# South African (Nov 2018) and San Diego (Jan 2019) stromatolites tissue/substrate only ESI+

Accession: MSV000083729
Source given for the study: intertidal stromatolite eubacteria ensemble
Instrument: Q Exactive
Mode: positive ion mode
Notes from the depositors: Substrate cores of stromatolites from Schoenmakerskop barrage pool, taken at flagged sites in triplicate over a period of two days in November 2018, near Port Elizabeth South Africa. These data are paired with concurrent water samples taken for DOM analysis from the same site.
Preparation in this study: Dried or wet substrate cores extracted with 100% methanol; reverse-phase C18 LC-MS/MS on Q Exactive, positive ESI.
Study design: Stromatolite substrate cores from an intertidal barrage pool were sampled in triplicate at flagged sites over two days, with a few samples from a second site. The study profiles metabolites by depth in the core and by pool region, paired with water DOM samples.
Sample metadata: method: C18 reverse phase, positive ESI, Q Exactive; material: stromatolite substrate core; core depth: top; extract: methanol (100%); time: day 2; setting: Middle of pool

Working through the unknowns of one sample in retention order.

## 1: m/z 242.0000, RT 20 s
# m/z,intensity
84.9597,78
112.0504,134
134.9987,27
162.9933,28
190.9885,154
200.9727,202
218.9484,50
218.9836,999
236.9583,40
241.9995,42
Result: Likely inorganic or metal-containing ion.

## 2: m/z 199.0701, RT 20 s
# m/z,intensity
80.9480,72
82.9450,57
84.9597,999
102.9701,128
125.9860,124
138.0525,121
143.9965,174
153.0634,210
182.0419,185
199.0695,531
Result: Likely formula C6H12N2O4 ([M+Na]+, ion C6H12N2NaO4+). Some main peaks are unassigned, so the spectrum may be mixed.

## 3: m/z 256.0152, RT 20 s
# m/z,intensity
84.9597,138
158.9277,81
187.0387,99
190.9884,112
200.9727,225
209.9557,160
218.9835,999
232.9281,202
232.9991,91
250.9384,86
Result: Likely inorganic or metal-containing ion.
